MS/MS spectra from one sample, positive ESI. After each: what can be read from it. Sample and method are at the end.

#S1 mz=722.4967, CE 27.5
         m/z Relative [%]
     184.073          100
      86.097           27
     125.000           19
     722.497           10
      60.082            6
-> Tentatively the lipid PC 29:1;O2 (C37H72NO10P, [M+H]+). Estimated probability 0.52.
Peaks:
  60.082 C3H10N+
  86.097 C5H12N+
  125.000 C2H6O4P+
  184.073 C5H15NO4P+
  722.497 C37H73NO10P+ (precursor)

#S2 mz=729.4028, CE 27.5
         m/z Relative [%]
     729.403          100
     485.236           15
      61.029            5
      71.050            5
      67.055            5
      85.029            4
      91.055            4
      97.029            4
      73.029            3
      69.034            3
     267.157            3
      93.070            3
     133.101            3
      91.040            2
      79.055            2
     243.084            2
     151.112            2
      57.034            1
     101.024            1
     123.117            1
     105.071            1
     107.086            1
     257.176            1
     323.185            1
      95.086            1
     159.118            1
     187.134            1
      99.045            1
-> Ion C35H62NaO14+, likely [M+Na]+ of C35H62O14; structure open. Estimated probability 0.81.
Peaks:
  57.034 C3H5O+
  61.029 C2H5O2+
  67.055 C5H7+
  69.034 C4H5O+
  71.050 C4H7O+
  73.029 C3H5O2+
  79.055 C6H7+
  85.029 C4H5O2+
  91.040 C3H7O3+
  91.055 C7H7+
  93.070 C7H9+
  95.086 C7H11+
  97.029 C5H5O2+
  99.045 C5H7O2+
  101.024 C4H5O3+
  105.071 C8H9+
  107.086 C8H11+
  123.117 C9H15+
  133.101 C10H13+
  151.112 C10H15O+
  159.118 C12H15+
  243.084 C9H16NaO6+
  267.157 C13H24NaO4+
  323.185 C18H27O5+
  485.236 C22H38NaO10+
  729.403 C35H62NaO14+ (precursor)

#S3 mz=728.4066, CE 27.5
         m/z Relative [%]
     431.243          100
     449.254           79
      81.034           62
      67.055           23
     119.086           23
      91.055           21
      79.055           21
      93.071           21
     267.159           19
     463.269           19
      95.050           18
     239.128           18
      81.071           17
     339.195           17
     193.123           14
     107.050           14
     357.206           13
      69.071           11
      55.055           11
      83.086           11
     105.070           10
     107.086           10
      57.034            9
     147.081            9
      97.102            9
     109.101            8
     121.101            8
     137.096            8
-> Small ions: 137.096 C9H13O+, 121.101 C9H13+, 119.086 C9H11+, 109.101 C8H13+, 107.086 C8H11+, 107.050 C7H7O+, 105.070 C8H9+, 97.102 C7H13+, 95.050 C6H7O+, 93.071 C7H9+, 91.055 C7H7+, 83.086 C6H11+. Often a marker: 91.055 (benzyl or tropylium); isomers are possible.

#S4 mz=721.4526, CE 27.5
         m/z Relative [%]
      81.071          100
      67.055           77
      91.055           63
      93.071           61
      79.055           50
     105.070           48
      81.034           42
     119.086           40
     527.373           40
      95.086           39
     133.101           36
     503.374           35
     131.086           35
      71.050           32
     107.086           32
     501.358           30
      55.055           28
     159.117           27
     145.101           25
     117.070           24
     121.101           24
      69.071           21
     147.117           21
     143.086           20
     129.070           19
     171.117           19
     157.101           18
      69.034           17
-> Best ion formula, uncertain: C40H65O11+. Estimated probability 0.56.
Peaks:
  55.055 C4H7+
  67.055 C5H7+
  69.034 C4H5O+
  69.071 C5H9+
  71.050 C4H7O+
  79.055 C6H7+
  81.034 C5H5O+
  81.071 C6H9+
  91.055 C7H7+
  93.071 C7H9+
  95.086 C7H11+
  105.070 C8H9+
  107.086 C8H11+
  117.070 C9H9+
  119.086 C9H11+
  121.101 C9H13+
  129.070 C10H9+
  131.086 C10H11+
  133.101 C10H13+
  143.086 C11H11+
  145.101 C11H13+
  147.117 C11H15+
  157.101 C12H13+
  159.117 C12H15+
  171.117 C13H15+
  501.358 C31H49O5+
  503.374 C31H51O5+
  527.373 C33H51O5+ (C7H14O6 lost)

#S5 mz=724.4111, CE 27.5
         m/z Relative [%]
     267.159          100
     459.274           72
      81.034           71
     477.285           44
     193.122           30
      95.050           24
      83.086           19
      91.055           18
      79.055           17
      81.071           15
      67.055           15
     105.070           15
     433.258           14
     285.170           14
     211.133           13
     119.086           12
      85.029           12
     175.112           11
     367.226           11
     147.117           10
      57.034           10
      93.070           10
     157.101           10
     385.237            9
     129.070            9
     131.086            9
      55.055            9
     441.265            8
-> Small ions: 157.101 C12H13+, 147.117 C11H15+, 131.086 C10H11+, 129.070 C10H9+, 119.086 C9H11+, 105.070 C8H9+, 95.050 C6H7O+, 93.070 C7H9+, 91.055 C7H7+, 85.029 C4H5O2+, 81.071 C6H9+. Often a marker: 91.055 (benzyl or tropylium); isomers are possible. Candidate ion formulas, none certain: C38H64NO8P2+, score 0.08.

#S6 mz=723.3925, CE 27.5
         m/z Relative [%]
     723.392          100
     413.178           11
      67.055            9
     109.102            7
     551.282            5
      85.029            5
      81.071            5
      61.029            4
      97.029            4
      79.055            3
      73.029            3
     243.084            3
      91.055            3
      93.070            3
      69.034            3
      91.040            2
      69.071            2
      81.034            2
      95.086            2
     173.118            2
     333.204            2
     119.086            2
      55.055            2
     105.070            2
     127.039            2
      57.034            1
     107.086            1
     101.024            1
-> Small ions: 173.118 C9H17O3+, 127.039 C6H7O3+, 119.086 C9H11+, 109.102 C8H13+, 107.086 C8H11+, 105.070 C8H9+, 101.024 C4H5O3+, 97.029 C5H5O2+, 95.086 C7H11+, 93.070 C7H9+, 91.055 C7H7+, 81.034 C5H5O+. Often a marker: 91.055 (benzyl or tropylium); isomers are possible.

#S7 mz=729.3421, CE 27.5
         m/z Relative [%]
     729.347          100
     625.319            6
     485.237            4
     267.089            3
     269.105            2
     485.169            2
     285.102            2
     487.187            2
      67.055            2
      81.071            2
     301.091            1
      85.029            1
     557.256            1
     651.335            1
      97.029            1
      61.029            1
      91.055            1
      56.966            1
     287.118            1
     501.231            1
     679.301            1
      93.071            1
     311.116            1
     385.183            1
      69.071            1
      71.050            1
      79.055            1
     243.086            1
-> Small ions: 97.029 C5H5O2+, 91.055 C7H7+, 79.055 C6H7+. Often a marker: 91.055 (benzyl or tropylium); isomers are possible.

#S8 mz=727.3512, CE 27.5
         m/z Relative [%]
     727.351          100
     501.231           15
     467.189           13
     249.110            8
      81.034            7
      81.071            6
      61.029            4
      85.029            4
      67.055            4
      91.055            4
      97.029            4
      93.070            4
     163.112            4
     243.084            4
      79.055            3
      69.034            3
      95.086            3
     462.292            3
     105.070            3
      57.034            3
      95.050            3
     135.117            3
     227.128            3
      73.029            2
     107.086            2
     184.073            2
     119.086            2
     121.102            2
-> Small ions: 163.112 C11H15O+, 135.117 C10H15+, 121.102 C9H13+, 119.086 C9H11+, 107.086 C8H11+, 105.070 C8H9+, 97.029 C5H5O2+, 95.086 C7H11+, 95.050 C6H7O+, 93.070 C7H9+, 91.055 C7H7+. Often a marker: 91.055 (benzyl or tropylium); isomers are possible.

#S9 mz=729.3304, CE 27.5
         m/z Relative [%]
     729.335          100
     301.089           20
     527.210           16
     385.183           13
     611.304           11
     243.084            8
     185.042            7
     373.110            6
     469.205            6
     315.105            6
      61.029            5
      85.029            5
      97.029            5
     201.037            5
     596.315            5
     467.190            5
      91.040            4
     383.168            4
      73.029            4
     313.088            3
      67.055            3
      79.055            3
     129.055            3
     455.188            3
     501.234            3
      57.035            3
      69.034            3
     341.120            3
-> Small ions: 129.055 C6H9O3+, 97.029 C5H5O2+. Candidate ion formulas, none certain: C33H54NaO16+, score 0.20.

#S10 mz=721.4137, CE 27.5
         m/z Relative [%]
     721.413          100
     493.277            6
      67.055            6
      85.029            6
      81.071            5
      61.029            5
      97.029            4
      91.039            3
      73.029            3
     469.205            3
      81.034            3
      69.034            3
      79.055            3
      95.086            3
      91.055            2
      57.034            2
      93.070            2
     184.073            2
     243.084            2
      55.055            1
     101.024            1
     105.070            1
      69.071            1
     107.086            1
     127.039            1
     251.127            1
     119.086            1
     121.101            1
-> Small ions: 127.039 C6H7O3+, 121.101 C9H13+, 119.086 C9H11+, 107.086 C8H11+, 105.070 C8H9+, 101.024 C4H5O3+, 97.029 C5H5O2+, 95.086 C7H11+, 93.070 C7H9+, 91.039 C3H7O3+.

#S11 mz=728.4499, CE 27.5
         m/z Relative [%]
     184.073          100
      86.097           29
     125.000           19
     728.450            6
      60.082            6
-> Tentatively the lipid PS 32:4 (C38H66NO10P, [M+H]+). Estimated probability 0.67.
Peaks:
  60.082 C3H10N+
  86.097 C5H12N+
  125.000 C2H6O4P+
  184.073 C5H15NO4P+
  728.450 C38H67NO10P+ (precursor)

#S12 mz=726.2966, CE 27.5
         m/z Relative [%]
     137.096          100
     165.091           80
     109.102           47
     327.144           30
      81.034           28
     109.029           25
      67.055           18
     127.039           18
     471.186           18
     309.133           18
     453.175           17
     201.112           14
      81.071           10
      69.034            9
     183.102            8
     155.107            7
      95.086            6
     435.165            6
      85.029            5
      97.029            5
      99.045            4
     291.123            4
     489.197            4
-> Candidate ion formulas, none certain: C34H48NO16+, score 0.81. The first would be C34H44O16 as [M+NH4]+. If C34H48NO16+: main product ions: 489.197 C22H33O12+, 471.186 C22H31O11+, 453.175 C22H29O10+, 435.165 C22H27O9+, 327.144 C16H23O7+, 309.133 C16H21O6+, 291.123 C16H19O5+, 201.112 C10H17O4+, 183.102 C10H15O3+, 165.091 C10H13O2+, 155.107 C9H15O2+, 137.096 C9H13O+, 127.039 C6H7O3+, 109.102 C8H13+, 109.029 C6H5O2+, 99.045 C5H7O2+, 97.029 C5H5O2+, 95.086 C7H11+, 85.029 C4H5O2+, 81.071 C6H9+, 81.034 C5H5O+, 69.034 C4H5O+, 67.055 C5H7+.

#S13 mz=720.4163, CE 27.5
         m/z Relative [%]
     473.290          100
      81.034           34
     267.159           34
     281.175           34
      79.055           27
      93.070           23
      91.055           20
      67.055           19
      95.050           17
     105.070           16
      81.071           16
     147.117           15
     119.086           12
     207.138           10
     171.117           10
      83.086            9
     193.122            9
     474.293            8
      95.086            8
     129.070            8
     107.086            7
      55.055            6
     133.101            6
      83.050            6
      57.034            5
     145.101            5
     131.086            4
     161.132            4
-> Best ion formula, uncertain: C35H62NO14+. Estimated probability 0.81.
Peaks:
  55.055 C4H7+
  57.034 C3H5O+
  67.055 C5H7+
  79.055 C6H7+
  81.034 C5H5O+
  81.071 C6H9+
  83.050 C5H7O+
  83.086 C6H11+
  91.055 C7H7+
  93.070 C7H9+
  95.050 C6H7O+
  95.086 C7H11+
  105.070 C8H9+
  107.086 C8H11+
  119.086 C9H11+
  129.070 C10H9+
  131.086 C10H11+
  133.101 C10H13+
  145.101 C11H13+
  147.117 C11H15+
  161.132 C12H17+
  171.117 C13H15+
  193.122 C12H17O2+
  207.138 C13H19O2+
  267.159 C15H23O4+
  281.175 C16H25O4+

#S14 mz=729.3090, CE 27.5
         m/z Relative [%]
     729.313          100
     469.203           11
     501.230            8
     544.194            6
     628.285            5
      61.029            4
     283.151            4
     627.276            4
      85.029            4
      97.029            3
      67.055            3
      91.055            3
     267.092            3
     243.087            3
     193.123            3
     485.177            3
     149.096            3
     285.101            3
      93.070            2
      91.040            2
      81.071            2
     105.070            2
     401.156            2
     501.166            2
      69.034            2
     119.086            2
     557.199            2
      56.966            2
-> Small ions: 149.096 C10H13O+, 119.086 C9H11+, 105.070 C8H9+, 93.070 C7H9+, 91.055 C7H7+, 85.029 C4H5O2+. Often a marker: 91.055 (benzyl or tropylium); isomers are possible.

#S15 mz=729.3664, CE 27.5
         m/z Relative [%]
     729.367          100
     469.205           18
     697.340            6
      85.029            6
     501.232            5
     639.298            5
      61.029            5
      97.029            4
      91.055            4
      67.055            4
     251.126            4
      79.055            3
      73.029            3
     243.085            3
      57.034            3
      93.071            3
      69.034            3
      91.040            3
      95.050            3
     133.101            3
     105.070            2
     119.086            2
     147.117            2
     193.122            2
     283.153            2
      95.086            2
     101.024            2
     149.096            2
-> Best ion formula, uncertain: C34H58NaO15+. Estimated probability 0.77.
Peaks:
  57.034 C3H5O+
  61.029 C2H5O2+
  67.055 C5H7+
  69.034 C4H5O+
  73.029 C3H5O2+
  79.055 C6H7+
  85.029 C4H5O2+
  91.040 C3H7O3+
  91.055 C7H7+
  93.071 C7H9+
  95.050 C6H7O+
  95.086 C7H11+
  97.029 C5H5O2+
  101.024 C4H5O3+
  105.070 C8H9+
  119.086 C9H11+
  133.101 C10H13+
  147.117 C11H15+
  149.096 C10H13O+
  193.122 C12H17O2+
  243.085 C9H16NaO6+
  251.126 C12H20NaO4+
  283.153 C13H24NaO5+
  469.205 C21H34NaO10+
  639.298 C30H48NaO13+ (C4H10O2 lost)
  697.340 C33H54NaO14+ (CH4O lost)
  729.367 C34H58NaO15+ (precursor)

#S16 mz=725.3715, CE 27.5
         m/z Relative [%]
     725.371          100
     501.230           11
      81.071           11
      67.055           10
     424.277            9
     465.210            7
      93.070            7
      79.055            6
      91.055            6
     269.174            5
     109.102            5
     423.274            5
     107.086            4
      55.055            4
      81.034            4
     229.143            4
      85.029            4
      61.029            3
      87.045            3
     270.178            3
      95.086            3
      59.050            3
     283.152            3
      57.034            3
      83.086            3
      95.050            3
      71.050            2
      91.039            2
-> Small ions: 109.102 C8H13+, 107.086 C8H11+, 95.086 C7H11+, 95.050 C6H7O+, 93.070 C7H9+, 91.055 C7H7+, 91.039 C3H7O3+. Often a marker: 91.055 (benzyl or tropylium); isomers are possible.

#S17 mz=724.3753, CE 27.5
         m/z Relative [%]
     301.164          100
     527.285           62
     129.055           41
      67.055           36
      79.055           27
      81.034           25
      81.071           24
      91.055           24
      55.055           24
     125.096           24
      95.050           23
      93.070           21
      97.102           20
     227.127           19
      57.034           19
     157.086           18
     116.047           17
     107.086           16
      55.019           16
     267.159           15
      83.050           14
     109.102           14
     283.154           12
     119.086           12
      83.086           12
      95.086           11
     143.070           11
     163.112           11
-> Ion C33H58NO16+, likely [M+NH4]+ of C33H54O16; structure open. Estimated probability 0.76.
Peaks:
  55.019 C3H3O+
  55.055 C4H7+
  57.034 C3H5O+
  67.055 C5H7+
  79.055 C6H7+
  81.034 C5H5O+
  81.071 C6H9+
  83.050 C5H7O+
  83.086 C6H11+
  91.055 C7H7+
  93.070 C7H9+
  95.050 C6H7O+
  95.086 C7H11+
  97.102 C7H13+
  107.086 C8H11+
  109.102 C8H13+
  119.086 C9H11+
  125.096 C8H13O+
  129.055 C6H9O3+
  143.070 C7H11O3+
  157.086 C8H13O3+
  163.112 C11H15O+
  227.127 C12H19O4+
  267.159 C15H23O4+
  283.154 C15H23O5+
  301.164 C15H25O6+
  527.285 C27H43O10+ (C6H15NO6 lost)

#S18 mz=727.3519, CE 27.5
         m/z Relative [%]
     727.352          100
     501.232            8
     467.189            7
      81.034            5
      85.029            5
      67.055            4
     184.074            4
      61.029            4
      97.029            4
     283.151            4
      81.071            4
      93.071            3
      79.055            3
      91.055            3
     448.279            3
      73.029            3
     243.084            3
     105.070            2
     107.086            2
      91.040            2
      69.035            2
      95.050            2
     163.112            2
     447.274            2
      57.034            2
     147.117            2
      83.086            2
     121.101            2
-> Small ions: 163.112 C11H15O+, 147.117 C11H15+, 121.101 C9H13+, 105.070 C8H9+, 97.029 C5H5O2+, 91.055 C7H7+, 91.040 C3H7O3+. Often a marker: 91.055 (benzyl or tropylium); isomers are possible.

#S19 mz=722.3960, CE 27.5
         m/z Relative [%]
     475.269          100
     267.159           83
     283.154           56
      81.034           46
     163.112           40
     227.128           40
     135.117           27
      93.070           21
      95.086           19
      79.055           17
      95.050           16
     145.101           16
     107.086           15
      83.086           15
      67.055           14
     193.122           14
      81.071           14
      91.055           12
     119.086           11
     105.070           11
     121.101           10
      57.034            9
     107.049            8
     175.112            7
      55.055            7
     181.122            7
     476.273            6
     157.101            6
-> Best ion formula, uncertain: C34H60NO15+. Estimated probability 0.63.
Peaks:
  55.055 C4H7+
  57.034 C3H5O+
  67.055 C5H7+
  79.055 C6H7+
  81.034 C5H5O+
  81.071 C6H9+
  83.086 C6H11+
  91.055 C7H7+
  93.070 C7H9+
  95.050 C6H7O+
  95.086 C7H11+
  105.070 C8H9+
  107.049 C7H7O+
  107.086 C8H11+
  119.086 C9H11+
  121.101 C9H13+
  135.117 C10H15+
  145.101 C11H13+
  157.101 C12H13+
  163.112 C11H15O+
  175.112 C12H15O+
  181.122 C11H17O2+
  193.122 C12H17O2+
  227.128 C12H19O4+
  267.159 C15H23O4+
  283.154 C15H23O5+

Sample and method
Species named by the depositors: Bergenia purpurascens
Mass spectrometer: Q Exactive
Data set: Reference metabolome of Bergenia purpurascens, several tissues, redundant spectra removed
